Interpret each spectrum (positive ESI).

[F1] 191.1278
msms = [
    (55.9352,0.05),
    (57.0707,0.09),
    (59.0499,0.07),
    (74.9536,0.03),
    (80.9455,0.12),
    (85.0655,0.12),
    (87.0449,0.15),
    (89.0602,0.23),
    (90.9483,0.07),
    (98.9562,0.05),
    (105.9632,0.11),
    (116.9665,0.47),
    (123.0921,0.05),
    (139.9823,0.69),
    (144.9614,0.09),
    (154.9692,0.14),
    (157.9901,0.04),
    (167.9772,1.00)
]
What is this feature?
Best ion formula, uncertain: C9H19O4+. This spectrum alone may not be enough to confirm it. Much of the strong signal is not assigned to this ion. It comes off at 2.9 min.

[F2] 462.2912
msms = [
    (59.0498,0.04,"C3H7O+"),
    (69.0342,0.03),
    (73.0292,0.04,"C3H5O2+"),
    (73.0654,0.03),
    (87.0446,1.00,"C4H7O2+"),
    (89.0602,0.21,"C4H9O2+"),
    (95.0496,0.02),
    (113.0601,0.12,"C6H9O2+"),
    (131.0704,0.11,"C6H11O3+"),
    (133.0862,0.07,"C6H13O3+"),
    (157.0862,0.02),
    (175.0968,0.02)
]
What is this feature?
Likely formula C19H40O11 ([M+NH4]+, ion C19H44NO11+). Class: Organooxygen compounds. It comes off at 3.2 min.
Ranked candidates for C19H40O11 [M+NH4]+: COC(O)COCCOCCOCCOCCOCCOCCOCCOCCO, p=0.18 | OCCOCCOCCOCCOCCOCCOCCOCCOCCOCO, p=0.05 | not listed, p=0.77

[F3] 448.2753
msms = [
    (59.0499,0.03),
    (73.0290,0.06,"C3H5O2+"),
    (73.0652,0.04),
    (74.0969,0.03),
    (87.0446,1.00,"C4H7O2+"),
    (89.0603,0.25,"C4H9O2+"),
    (95.0498,0.03),
    (99.0444,0.03),
    (113.0600,0.11,"C6H9O2+"),
    (117.0914,0.02),
    (131.0703,0.10,"C6H11O3+"),
    (133.0863,0.07,"C6H13O3+"),
    (177.1121,0.03)
]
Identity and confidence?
Best ion formula, uncertain: C18H42NO11+. It comes off at 2.9 min.

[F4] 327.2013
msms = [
    (74.0971,0.11),
    (87.0441,0.03),
    (89.0602,1.00,"C4H9O2+ from *CCOCCO"),
    (95.0493,0.02),
    (98.9844,0.02),
    (107.0703,0.03),
    (133.0860,0.29,"C6H13O3+ from *CCOCCOCCO"),
    (136.0759,0.02),
    (177.1129,0.02),
    (220.9242,0.04),
    (233.0361,0.04)
]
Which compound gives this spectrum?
[M+H]+ of C14H30O8, probably heptaethylene glycol, OCCOCCOCCOCCOCCOCCOCCO. Class: Organooxygen compounds. It comes off at 2.7 min.
Ranked candidates for C14H30O8 [M+H]+: heptaethylene glycol, OCCOCCOCCOCCOCCOCCOCCO, p=0.84 | not listed, p=0.16

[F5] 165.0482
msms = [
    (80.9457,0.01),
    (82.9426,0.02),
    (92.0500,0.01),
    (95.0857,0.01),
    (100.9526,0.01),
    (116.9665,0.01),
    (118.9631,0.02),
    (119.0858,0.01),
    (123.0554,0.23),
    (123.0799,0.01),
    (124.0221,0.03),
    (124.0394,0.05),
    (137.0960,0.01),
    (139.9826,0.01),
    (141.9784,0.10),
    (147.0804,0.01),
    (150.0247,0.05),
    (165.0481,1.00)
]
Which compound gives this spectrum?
No confident formula. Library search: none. It comes off at 2.8 min.

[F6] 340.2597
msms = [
    (69.0705,0.10,"C5H9+"),
    (74.0970,0.07,"C4H12N+"),
    (79.0548,0.02),
    (96.0812,0.43,"C6H10N+"),
    (97.0654,0.03),
    (113.1076,0.23,"C6H13N2+"),
    (114.0916,0.52,"C6H12NO+"),
    (115.0758,0.02),
    (209.1648,0.80,"C12H21N2O+ loss of C6H13NO2"),
    (226.1915,0.11,"C12H24N3O+ loss of C6H10O2"),
    (227.1753,0.34,"C12H23N2O2+ loss of C6H11NO"),
    (228.1593,0.03),
    (317.0256,0.02),
    (322.2487,1.00),
    (340.2593,0.74,"precursor")
]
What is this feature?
Composition C18H34N3O3+; not identified further. Class: Lactams. It comes off at 3.0 min.

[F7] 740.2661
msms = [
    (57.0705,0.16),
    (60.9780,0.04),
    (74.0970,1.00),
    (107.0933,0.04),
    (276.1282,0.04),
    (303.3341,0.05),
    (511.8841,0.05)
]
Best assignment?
Low-mass fragments fit 74.0970 C4H12N+, 57.0705 C4H9+. No confident formula. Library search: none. It comes off at 2.5 min.

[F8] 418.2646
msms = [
    (59.0498,0.03),
    (69.0341,0.03),
    (73.0290,0.04),
    (73.0653,0.03),
    (87.0445,1.00,"C4H7O2+"),
    (89.0602,0.16,"C4H9O2+"),
    (95.0496,0.02),
    (113.0600,0.09,"C6H9O2+"),
    (117.0912,0.02),
    (131.0704,0.10,"C6H11O3+"),
    (133.0860,0.07,"C6H13O3+"),
    (175.0967,0.04)
]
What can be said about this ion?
Best ion formula, uncertain: C17H40NO10+. It comes off at 3.0 min.

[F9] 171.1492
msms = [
    (55.0549,0.10,"C4H7+ loss of C5H12N2O"),
    (67.0550,0.04,"C5H7+ loss of C4H12N2O"),
    (69.0706,0.06,"C5H9+ loss of C4H10N2O"),
    (71.0498,0.09,"C4H7O+ loss of C5H12N2"),
    (72.0450,0.88,"C3H6NO+ loss of C6H13N"),
    (83.0861,0.25,"C6H11+ loss of C3H8N2O"),
    (85.0651,0.03),
    (89.0714,1.00,"C3H9N2O+ loss of C6H10"),
    (93.0701,0.05,"C7H9+ loss of C2H10N2O"),
    (95.0858,0.03),
    (97.0649,0.04),
    (107.0858,0.05,"C8H11+ loss of CH8N2O"),
    (111.0807,0.04),
    (125.0964,0.05,"C8H13O+ loss of CH6N2"),
    (125.9611,0.03),
    (148.9770,0.10),
    (153.0902,0.03),
    (171.1494,0.93,"precursor")
]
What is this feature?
Likely formula C9H18N2O ([M+H]+, ion C9H19N2O+). It comes off at 3.0 min.
Ranked candidates for C9H18N2O [M+H]+: 3-Cyclohexyl-1,1-dimethylurea, CN(C)C(=O)NC1CCCCC1, p=0.48 | not listed, p=0.52

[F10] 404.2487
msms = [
    (59.0496,0.02),
    (69.0341,0.04),
    (73.0287,0.06,"C3H5O2+"),
    (73.0654,0.03),
    (74.0969,0.12,"C4H12N+"),
    (75.1001,0.03),
    (87.0446,1.00,"C4H7O2+"),
    (89.0602,0.19,"C4H9O2+"),
    (99.0443,0.04,"C5H7O2+"),
    (113.0601,0.09,"C6H9O2+"),
    (131.0700,0.08,"C6H11O3+"),
    (133.0861,0.07,"C6H13O3+"),
    (175.0967,0.03),
    (180.1898,0.02),
    (219.0846,0.08),
    (309.0063,0.02)
]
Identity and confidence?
Best ion formula, uncertain: C16H38NO10+. Another ion of the same compound would help confirm this. It comes off at 2.5 min.

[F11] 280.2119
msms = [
    (56.0501,0.06,"C3H6N+"),
    (58.0657,0.05,"C3H8N+"),
    (67.0550,0.03),
    (74.0605,0.09,"C3H8NO+"),
    (74.0969,0.04),
    (81.0706,0.08,"C6H9+ loss of C7H21NO5"),
    (88.0760,0.06,"C4H10NO+ loss of C9H20O4"),
    (118.0857,0.05,"C5H12NO2+ loss of C8H18O3"),
    (120.0805,0.02),
    (122.0810,0.08,"C4H12NO3+ loss of C9H18O2"),
    (200.9180,0.03),
    (214.1804,0.32,"C12H24NO2+ loss of CH6O3"),
    (218.9296,0.04),
    (228.9131,0.05),
    (232.1913,0.16,"C12H26NO3+ loss of CH4O2"),
    (256.9073,0.03),
    (262.2013,1.00,"C13H28NO4+ loss of H2O"),
    (280.2135,0.11,"precursor")
]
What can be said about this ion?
Best ion formula, uncertain: C13H30NO5+. It comes off at 2.6 min.

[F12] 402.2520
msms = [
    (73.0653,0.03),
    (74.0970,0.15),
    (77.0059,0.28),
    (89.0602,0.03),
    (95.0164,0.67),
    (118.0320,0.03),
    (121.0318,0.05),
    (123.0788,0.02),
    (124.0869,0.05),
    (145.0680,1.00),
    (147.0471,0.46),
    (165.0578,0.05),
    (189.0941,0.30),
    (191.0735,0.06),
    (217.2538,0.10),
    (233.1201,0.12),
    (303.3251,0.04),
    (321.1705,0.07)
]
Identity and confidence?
Low-mass fragments fit 124.0869 C6H10N3+, 74.0970 C4H12N+. No confident formula. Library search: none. It comes off at 3.2 min.

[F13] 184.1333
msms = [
    (72.0450,1.00,"C3H6NO+ loss of C7H12O"),
    (93.0703,0.14,"C7H9+ loss of C3H9NO2"),
    (97.0650,0.05,"C6H9O+ loss of C4H9NO"),
    (111.0810,0.11,"C7H11O+ loss of C3H7NO"),
    (121.0649,0.05,"C8H9O+ loss of C2H9NO"),
    (126.1282,0.04,"C8H16N+ loss of C2H2O2"),
    (128.1072,0.13,"C7H14NO+ loss of C3H4O"),
    (128.1432,0.07,"C8H18N+ loss of C2O2"),
    (132.9609,0.04),
    (132.9781,0.08),
    (139.0747,0.12),
    (139.9820,0.05),
    (140.1068,0.08,"C8H14NO+ loss of C2H4O"),
    (155.9771,0.09),
    (156.0587,0.06),
    (160.9732,0.05),
    (166.1222,0.04,"C10H16NO+ loss of H2O"),
    (184.1332,0.94,"precursor")
]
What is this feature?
Likely formula C10H17NO2 ([M+H]+, ion C10H18NO2+). It comes off at 2.6 min.

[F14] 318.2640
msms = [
    (67.0548,0.06,"C5H7+"),
    (69.0706,0.06,"C5H9+"),
    (70.0659,0.06),
    (74.0970,0.46),
    (81.0704,0.11,"C6H9+"),
    (83.0861,0.05,"C6H11+"),
    (88.0761,0.30),
    (95.0861,0.09,"C7H11+"),
    (97.0648,0.05,"C6H9O+"),
    (106.0866,0.47),
    (107.0858,0.05,"C8H11+"),
    (109.1016,0.08,"C8H13+"),
    (118.0868,0.05),
    (121.1016,0.06,"C9H13+ loss of C8H23NO4"),
    (154.1230,0.08,"C9H16NO+ loss of C8H20O3"),
    (282.2423,0.15),
    (300.2534,1.00),
    (318.2639,0.89,"precursor")
]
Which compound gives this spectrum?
Composition C17H36NO4+; not identified further. It comes off at 3.1 min.

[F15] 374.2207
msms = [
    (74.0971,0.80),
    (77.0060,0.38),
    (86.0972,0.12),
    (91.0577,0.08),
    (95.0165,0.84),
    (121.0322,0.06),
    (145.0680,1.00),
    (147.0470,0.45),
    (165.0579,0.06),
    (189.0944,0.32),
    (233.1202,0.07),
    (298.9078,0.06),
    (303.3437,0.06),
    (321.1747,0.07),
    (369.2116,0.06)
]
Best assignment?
Low-mass fragments fit 86.0972 C5H12N+, 74.0971 C4H12N+. No confident formula. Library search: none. It comes off at 3.2 min.

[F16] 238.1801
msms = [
    (57.0705,0.14,"C4H9+ loss of C10H15NO2"),
    (58.0658,0.46,"C3H8N+ loss of C11H16O2"),
    (59.0498,0.09,"C3H7O+ loss of C11H17NO"),
    (60.0530,0.04),
    (125.0596,0.05,"C7H9O2+ loss of C7H15N"),
    (137.0598,0.67,"C8H9O2+ loss of C6H15N"),
    (137.1324,0.05,"C10H17+ loss of C4H7NO2"),
    (147.1165,0.03,"C11H15+ loss of C3H9NO2"),
    (151.0752,0.06,"C9H11O2+ loss of C5H13N"),
    (151.1117,0.04,"C10H15O+ loss of C4H9NO"),
    (165.1271,0.05,"C11H17O+ loss of C3H7NO"),
    (175.1115,0.16,"C12H15O+ loss of C2H9NO"),
    (182.1175,0.15,"C10H16NO2+ loss of C4H8"),
    (193.1223,0.58,"C12H17O2+ loss of C2H7N"),
    (217.1823,0.06),
    (217.2086,0.04),
    (223.1565,0.11,"C13H21NO2+•"),
    (238.1801,1.00,"precursor")
]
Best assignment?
Likely formula C14H23NO2 ([M+H]+, ion C14H24NO2+). It comes off at 3.1 min.

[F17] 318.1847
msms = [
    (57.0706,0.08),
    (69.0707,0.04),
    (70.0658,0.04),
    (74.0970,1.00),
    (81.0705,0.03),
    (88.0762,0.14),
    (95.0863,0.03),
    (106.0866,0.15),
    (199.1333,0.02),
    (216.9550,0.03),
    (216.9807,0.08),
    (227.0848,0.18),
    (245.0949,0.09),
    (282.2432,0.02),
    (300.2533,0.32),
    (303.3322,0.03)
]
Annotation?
Low-mass fragments fit 106.0866 C4H12NO2+, 88.0762 C4H10NO+, 74.0970 C4H12N+. No confident formula. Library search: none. It comes off at 3.1 min.

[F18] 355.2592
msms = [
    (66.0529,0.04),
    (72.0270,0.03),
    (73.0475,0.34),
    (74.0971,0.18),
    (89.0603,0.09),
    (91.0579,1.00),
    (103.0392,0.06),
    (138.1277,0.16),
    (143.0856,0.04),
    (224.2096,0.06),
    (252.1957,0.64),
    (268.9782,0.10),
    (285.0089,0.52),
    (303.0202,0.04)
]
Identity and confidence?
Low-mass fragments fit 103.0392 C4H7O3+, 89.0603 C4H9O2+, 74.0971 C4H12N+. No confident formula. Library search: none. It comes off at 3.1 min.

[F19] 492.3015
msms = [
    (59.0499,0.03),
    (69.0341,0.03),
    (73.0291,0.04),
    (73.0654,0.02),
    (74.0970,0.10),
    (87.0446,1.00,"C4H7O2+"),
    (89.0602,0.31,"C4H9O2+"),
    (95.0495,0.03),
    (99.0443,0.02),
    (113.0600,0.11,"C6H9O2+"),
    (131.0705,0.09,"C6H11O3+"),
    (133.0861,0.14,"C6H13O3+"),
    (177.1124,0.03)
]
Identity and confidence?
Tentatively OCCOCCOCCOCCOCCOOCCOCCOCCOCCOCCO or a related isomer (C20H42O12, [M+NH4]+). Class: Organooxygen compounds. It comes off at 3.1 min.
Ranked candidates for C20H42O12 [M+NH4]+: OCCOCCOCCOCCOCCOOCCOCCOCCOCCOCCO, p=0.20 | not listed, p=0.80

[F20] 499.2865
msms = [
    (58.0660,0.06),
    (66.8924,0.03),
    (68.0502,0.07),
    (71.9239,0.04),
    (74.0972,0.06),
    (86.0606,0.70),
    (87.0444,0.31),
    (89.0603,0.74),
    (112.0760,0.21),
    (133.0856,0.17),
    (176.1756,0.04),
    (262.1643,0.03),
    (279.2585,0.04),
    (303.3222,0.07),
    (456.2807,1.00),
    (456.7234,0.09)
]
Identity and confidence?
Low-mass fragments fit 112.0760 C6H10NO+, 89.0603 C4H9O2+, 87.0444 C4H7O2+, 86.0606 C4H8NO+, 68.0502 C4H6N+. Ranked ion formulas (unconfirmed): C21H43N2O11+ (score 0.33, explains 62%). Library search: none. It comes off at 3.0 min.

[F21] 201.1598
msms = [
    (57.0340,0.03),
    (72.0449,0.06,"C3H6NO+ loss of C7H15NO"),
    (81.0703,0.06,"C6H9+ loss of C4H12N2O2"),
    (88.0220,0.32),
    (97.0652,0.25,"C6H9O+ loss of C4H12N2O"),
    (105.0484,1.00),
    (113.1074,0.07,"C6H13N2+ loss of C4H8O2"),
    (114.0550,0.07,"C5H8NO2+ loss of C5H13N"),
    (114.0915,0.33,"C6H12NO+ loss of C4H9NO"),
    (128.1071,0.76,"C7H14NO+ loss of C3H7NO"),
    (131.1180,0.07,"C6H15N2O+ loss of C4H6O"),
    (144.9975,0.12),
    (155.9746,0.09),
    (156.1020,0.92,"C8H14NO2+ loss of C2H7N"),
    (177.9561,0.08),
    (190.9850,0.14),
    (192.9640,0.08),
    (201.1605,0.13,"precursor")
]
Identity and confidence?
Likely formula C10H20N2O2 ([M+H]+, ion C10H21N2O2+). A better scan would help confirm this. It comes off at 2.7 min.

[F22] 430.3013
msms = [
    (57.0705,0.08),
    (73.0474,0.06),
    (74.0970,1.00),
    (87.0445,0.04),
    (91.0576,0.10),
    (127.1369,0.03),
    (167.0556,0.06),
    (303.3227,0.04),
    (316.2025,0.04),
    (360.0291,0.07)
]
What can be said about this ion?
Low-mass fragments fit 74.0970 C4H12N+, 57.0705 C4H9+. No confident formula. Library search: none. It comes off at 2.7 min.

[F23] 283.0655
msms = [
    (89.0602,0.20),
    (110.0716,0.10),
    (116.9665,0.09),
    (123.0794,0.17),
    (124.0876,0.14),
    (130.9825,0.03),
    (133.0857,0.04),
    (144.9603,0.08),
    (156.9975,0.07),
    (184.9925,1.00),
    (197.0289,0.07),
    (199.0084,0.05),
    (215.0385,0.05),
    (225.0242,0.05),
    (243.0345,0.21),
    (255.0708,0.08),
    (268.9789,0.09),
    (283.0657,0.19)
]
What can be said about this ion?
Low-mass fragments fit 89.0602 C4H9O2+. No confident formula. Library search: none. It comes off at 2.7 min.

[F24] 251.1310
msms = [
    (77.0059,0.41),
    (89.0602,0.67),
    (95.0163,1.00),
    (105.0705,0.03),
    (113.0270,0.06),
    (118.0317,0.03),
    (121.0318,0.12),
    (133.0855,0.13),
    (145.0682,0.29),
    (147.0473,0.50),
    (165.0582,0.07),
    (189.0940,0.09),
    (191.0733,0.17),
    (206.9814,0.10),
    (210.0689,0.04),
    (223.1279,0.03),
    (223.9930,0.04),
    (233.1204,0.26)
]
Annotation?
Precursor loses H2O to 233.1204. Low-mass fragments fit 89.0602 C4H9O2+. No confident formula. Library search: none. It comes off at 2.6 min.

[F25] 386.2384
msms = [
    (73.0652,0.07,"C4H9O+"),
    (74.0970,0.55),
    (87.0446,1.00,"C4H7O2+"),
    (89.0602,0.67,"C4H9O2+"),
    (103.0394,0.74,"C4H7O3+"),
    (121.0854,0.06,"C5H13O3+"),
    (122.0714,0.51),
    (129.9582,0.06),
    (131.0704,0.15,"C6H11O3+"),
    (133.0861,0.40,"C6H13O3+"),
    (147.0656,0.12,"C6H11O4+"),
    (149.0826,0.08),
    (163.0961,0.07,"C7H15O4+"),
    (177.1118,0.11,"C8H17O4+"),
    (219.1229,0.06),
    (223.9918,0.07),
    (249.1354,0.10),
    (341.1819,0.07,"C14H29O9+ loss of C2H7N")
]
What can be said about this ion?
Best ion formula, uncertain: C16H36NO9+. It comes off at 2.6 min.

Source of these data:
Acquired on: Q Exactive HF
Preparation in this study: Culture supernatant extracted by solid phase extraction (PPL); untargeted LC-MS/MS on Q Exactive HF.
Extract: solid phase extraction (PPL)
Run type: medium control
Project: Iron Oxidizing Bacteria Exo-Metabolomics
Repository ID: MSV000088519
